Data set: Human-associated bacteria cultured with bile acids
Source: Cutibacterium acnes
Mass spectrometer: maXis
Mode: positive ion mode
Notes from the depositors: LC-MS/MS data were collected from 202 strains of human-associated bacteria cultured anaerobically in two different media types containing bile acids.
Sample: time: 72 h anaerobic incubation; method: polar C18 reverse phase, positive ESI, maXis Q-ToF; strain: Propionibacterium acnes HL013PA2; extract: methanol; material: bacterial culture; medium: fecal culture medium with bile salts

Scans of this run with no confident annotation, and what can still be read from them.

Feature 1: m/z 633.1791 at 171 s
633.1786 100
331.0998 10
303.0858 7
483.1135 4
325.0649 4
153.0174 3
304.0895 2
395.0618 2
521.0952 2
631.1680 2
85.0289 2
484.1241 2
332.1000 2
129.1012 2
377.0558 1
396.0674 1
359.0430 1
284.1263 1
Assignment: Small ions: 85.0289 C4H5O2+. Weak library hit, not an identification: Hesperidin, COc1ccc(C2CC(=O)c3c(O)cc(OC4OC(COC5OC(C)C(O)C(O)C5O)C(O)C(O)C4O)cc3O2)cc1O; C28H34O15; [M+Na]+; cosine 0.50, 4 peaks.

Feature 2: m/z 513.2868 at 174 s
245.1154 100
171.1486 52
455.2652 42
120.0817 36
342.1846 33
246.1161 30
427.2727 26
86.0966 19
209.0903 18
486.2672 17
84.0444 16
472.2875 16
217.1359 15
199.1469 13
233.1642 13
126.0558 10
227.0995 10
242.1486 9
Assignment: Small ions: 126.0558 C6H8NO2+, 120.0817 C8H10N+, 86.0966 C5H12N+, 84.0444 C4H6NO+.

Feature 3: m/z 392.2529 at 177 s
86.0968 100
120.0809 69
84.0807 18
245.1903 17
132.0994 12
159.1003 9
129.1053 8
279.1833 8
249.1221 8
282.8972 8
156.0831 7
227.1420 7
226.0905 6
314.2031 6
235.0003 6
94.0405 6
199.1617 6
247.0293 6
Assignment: C21H34N3O4+; most likely C21H33N3O4 as [M+H]+. No structure assigned.
Peak assignments: 84.0807: C5H10N+; 86.0968: C5H12N+; 94.0405: C4H4N3+; 120.0809: C8H10N+; 245.1903: C17H25O+; 249.1221: C13H17N2O3+
Candidates for C21H33N3O4 [M+H]+, with the chance of each: Leu-Leu-Phe, CC(C)CC(N)C(=O)NC(CC(C)C)C(=O)NC(Cc1ccccc1)C(=O)O, p=0.15; Leu-Phe-Leu, CC(C)CC(N)C(=O)NC(Cc1ccccc1)C(=O)NC(CC(C)C)C(=O)O, p=0.13; Leu-Phe-Ile, CCC(C)C(NC(=O)C(Cc1ccccc1)NC(=O)C(N)CC(C)C)C(=O)O, p=0.11; Ile-Phe-Leu, CCC(C)C(N)C(=O)NC(Cc1ccccc1)C(=O)NC(CC(C)C)C(=O)O, p=0.06; CCCCC(NC(=O)C(Cc1ccccc1)NC(=O)C(N)CC(C)C)C(=O)O, p=0.06; something else, p=0.49

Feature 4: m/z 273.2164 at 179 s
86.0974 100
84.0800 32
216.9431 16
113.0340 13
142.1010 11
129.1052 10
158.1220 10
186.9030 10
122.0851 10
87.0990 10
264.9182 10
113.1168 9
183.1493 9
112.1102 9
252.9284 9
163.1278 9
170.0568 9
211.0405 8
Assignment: C14H29N2O3+; most likely C14H28N2O3 as [M+H]+. No structure assigned. This scan alone may not settle the call.
Peak assignments: 84.0800: C5H10N+; 86.0974: C5H12N+; 113.0340: C4H5N2O2+; 183.1493: C10H19N2O+ (C4H10O2 lost)

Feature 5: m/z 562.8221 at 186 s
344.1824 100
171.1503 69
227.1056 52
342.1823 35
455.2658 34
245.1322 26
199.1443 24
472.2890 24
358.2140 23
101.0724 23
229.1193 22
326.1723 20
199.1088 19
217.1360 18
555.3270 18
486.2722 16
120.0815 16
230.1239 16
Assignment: Small ions: 120.0815 C8H10N+.

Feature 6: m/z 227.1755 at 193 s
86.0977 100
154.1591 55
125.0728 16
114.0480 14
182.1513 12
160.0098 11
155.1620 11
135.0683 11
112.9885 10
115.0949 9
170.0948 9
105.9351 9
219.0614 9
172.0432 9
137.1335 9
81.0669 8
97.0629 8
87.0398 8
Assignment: Composition C12H23N2O2+; not identified further.

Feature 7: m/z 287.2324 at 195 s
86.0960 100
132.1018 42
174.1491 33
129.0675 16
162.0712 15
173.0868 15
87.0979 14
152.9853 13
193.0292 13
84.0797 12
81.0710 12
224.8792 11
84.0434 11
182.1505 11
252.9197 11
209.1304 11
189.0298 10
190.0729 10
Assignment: Tentative composition C15H31N2O3+. Likely class: Carboxylic acids and derivatives.
Peak assignments: 84.0434: C4H6NO+; 86.0960: C5H12N+; 132.1018: C6H14NO2+; 174.1491: C9H20NO2+
Candidates for C15H30N2O3 [M+H]+, with the chance of each: 4-methyl-2-(octan-2-ylcarbamoylamino)pentanoic acid, CCCCCCC(C)NC(=O)NC(CC(C)C)C(=O)O, p=0.12; 4-methyl-2-(octylcarbamoylamino)pentanoic acid, CCCCCCCCNC(=O)NC(CC(C)C)C(=O)O, p=0.07; something else, p=0.81

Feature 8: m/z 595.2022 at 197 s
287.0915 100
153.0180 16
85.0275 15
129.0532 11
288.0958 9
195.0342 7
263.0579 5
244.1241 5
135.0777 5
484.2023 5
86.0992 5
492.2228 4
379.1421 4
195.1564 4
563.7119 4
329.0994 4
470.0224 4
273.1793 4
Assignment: C28H35O14+; most likely C28H34O14 as [M+H]+. No structure assigned. Likely class: Flavonoids.
Peak assignments: 85.0275: C4H5O2+; 153.0180: C7H5O4+; 287.0915: C16H15O5+
Candidates for C28H34O14 [M+H]+, with the chance of each: isosakuranetin-7-O-neohesperidoside, COc1ccc(C2CC(=O)c3c(O)cc(OC4OC(CO)C(O)C(O)C4OC4OC(C)C(O)C(O)C4O)cc3O2)cc1, p=0.11; something else, p=0.89
